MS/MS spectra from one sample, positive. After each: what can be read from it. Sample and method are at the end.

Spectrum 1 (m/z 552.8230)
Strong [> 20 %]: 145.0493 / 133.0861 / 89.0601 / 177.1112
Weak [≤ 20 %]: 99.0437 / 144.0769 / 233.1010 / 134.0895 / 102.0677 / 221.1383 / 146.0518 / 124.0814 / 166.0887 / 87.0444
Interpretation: Fragments with one fitting formula: 89.0601 C4H9O2+, 87.0444 C4H7O2+. Formula: undetermined. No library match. Elutes at 4.1 min.

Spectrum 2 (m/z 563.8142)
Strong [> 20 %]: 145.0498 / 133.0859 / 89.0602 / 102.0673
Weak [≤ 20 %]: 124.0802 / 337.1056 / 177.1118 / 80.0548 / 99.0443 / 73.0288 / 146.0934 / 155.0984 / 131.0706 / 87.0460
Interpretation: Fragments with one fitting formula: 131.0706 C6H11O3+, 99.0443 C5H7O2+, 89.0602 C4H9O2+, 73.0288 C3H5O2+. Formula: undetermined. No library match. Elutes at 4.2 min.

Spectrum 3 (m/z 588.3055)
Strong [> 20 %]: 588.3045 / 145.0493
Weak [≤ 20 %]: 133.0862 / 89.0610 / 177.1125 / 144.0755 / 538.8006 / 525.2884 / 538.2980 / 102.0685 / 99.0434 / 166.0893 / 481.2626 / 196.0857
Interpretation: Fragments with one fitting formula: 133.0862 C6H13O3+. Formula: undetermined. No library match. Elutes at 4.2 min.

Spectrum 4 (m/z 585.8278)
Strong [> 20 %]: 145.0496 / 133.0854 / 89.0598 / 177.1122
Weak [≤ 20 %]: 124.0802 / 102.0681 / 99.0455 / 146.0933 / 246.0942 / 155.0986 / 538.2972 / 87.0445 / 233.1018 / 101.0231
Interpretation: Fragments with one fitting formula: 101.0231 C4H5O3+, 89.0598 C4H9O2+, 87.0445 C4H7O2+. Formula: undetermined. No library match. Elutes at 4.2 min.

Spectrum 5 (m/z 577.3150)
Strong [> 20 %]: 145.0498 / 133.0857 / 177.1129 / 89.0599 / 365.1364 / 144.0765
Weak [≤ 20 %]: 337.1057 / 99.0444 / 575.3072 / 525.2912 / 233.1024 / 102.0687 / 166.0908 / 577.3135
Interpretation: Fragments with one fitting formula: 99.0444 C5H7O2+, 89.0599 C4H9O2+. Formula: undetermined. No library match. Elutes at 4.2 min.

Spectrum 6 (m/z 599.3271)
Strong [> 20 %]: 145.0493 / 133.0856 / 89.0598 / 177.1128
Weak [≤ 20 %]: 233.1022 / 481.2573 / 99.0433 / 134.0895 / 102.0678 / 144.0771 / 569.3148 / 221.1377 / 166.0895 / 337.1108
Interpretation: Tentative composition C27H51O14+. Elutes at 4.2 min.
Peak formulas, by exact mass: 89.0598 C4H9O2+; 99.0433 C5H7O2+; 133.0856 C6H13O3+; 145.0493 C6H9O4+; 177.1128 C8H17O4+; 221.1377 C10H21O5+; 233.1022 C10H17O6+; 337.1108 C13H21O10+; 569.3148 C26H49O13+
Possible structures for C27H50O14 [M+H]+ (probability): C=CCOCCOCCOCCOCCOCCOCCOCCOCCOCCOCCOC(=O)CCC(=O)O 0.16; O=C(O)CCC(=O)OCCOCCOCCOCCOCCOCCOCCOCCOCCOC1CCCCO1 (in silico) 0.08; something else 0.76

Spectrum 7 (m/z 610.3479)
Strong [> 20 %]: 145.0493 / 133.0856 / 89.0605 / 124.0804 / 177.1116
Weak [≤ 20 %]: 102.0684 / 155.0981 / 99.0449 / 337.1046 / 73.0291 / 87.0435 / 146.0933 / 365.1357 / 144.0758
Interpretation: Fragments with one fitting formula: 144.0758 C5H10N3O2+, 99.0449 C5H7O2+, 89.0605 C4H9O2+, 87.0435 C4H7O2+, 73.0291 C3H5O2+. Formula: undetermined. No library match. Elutes at 4.2 min.

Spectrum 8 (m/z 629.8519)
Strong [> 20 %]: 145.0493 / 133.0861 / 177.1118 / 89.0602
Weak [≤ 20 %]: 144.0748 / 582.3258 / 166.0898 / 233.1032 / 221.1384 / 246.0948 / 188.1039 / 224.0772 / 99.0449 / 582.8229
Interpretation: Fragments with one fitting formula: 99.0449 C5H7O2+, 89.0602 C4H9O2+. Formula: undetermined. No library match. Elutes at 4.2 min.

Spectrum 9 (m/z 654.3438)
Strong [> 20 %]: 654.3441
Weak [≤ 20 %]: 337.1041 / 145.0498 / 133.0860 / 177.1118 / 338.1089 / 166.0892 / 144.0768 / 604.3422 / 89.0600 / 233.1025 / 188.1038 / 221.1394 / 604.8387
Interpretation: Fragments with one fitting formula: 89.0600 C4H9O2+. Formula: undetermined. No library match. Elutes at 4.3 min.

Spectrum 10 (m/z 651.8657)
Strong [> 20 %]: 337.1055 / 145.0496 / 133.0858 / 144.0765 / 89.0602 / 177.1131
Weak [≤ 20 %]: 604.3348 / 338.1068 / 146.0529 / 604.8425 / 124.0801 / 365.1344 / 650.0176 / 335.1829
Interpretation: Fragments with one fitting formula: 89.0602 C4H9O2+. Formula: undetermined. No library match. Elutes at 4.3 min.

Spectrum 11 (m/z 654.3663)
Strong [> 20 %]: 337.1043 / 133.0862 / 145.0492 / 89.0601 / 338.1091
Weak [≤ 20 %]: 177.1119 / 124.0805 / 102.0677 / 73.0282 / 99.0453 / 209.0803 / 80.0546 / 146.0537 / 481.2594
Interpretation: Fragments with one fitting formula: 133.0862 C6H13O3+, 89.0601 C4H9O2+, 73.0282 C3H5O2+. Formula: undetermined. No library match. Elutes at 4.3 min.

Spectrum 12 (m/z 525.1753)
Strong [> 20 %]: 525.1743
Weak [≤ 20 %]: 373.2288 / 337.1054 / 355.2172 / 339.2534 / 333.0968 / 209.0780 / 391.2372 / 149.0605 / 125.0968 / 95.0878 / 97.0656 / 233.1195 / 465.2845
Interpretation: Tentative composition C26H30NaO10+. This ion alone may not settle the call. Elutes at 6.2 min.

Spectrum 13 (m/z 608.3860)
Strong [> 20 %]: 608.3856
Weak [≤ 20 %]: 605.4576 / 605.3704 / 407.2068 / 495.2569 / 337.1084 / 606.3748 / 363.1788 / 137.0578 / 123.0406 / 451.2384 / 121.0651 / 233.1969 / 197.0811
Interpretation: Fragments with one fitting formula: 121.0651 C8H9O+. Formula: undetermined. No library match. Elutes at 7.8 min.

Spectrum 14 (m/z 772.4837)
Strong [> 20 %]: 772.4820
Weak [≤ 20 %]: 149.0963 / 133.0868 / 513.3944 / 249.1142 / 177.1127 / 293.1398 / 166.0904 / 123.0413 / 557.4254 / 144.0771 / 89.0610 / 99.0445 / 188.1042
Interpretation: Fragments with one fitting formula: 149.0963 C10H13O+, 133.0868 C6H13O3+, 99.0445 C5H7O2+. Formula: undetermined. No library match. Elutes at 9.8 min.

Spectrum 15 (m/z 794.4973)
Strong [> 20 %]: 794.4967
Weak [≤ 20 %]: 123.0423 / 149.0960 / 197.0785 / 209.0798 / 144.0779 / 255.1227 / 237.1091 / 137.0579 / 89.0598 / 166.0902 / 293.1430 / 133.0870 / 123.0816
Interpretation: Fragments with one fitting formula: 89.0598 C4H9O2+. Formula: undetermined. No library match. Elutes at 9.8 min.

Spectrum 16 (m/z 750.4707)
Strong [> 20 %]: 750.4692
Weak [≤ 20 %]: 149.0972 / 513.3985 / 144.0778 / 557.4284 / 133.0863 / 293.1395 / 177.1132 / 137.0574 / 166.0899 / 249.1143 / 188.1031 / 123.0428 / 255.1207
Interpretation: Fragments with one fitting formula: 133.0863 C6H13O3+. Formula: undetermined. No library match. Elutes at 9.8 min.

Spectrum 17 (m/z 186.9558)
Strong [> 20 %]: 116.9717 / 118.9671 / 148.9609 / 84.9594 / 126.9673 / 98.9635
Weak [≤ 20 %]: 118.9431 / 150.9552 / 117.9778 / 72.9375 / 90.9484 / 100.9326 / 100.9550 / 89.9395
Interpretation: Likely inorganic or metal-containing ion. Elutes at 12.3 min.

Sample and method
Source: Homo sapiens
MS platform: maXis
Method: C18 RP-UHPLC, positive mode, Bruker maXis
Material: infant stool
Clinical group: preterm infant
Dataset: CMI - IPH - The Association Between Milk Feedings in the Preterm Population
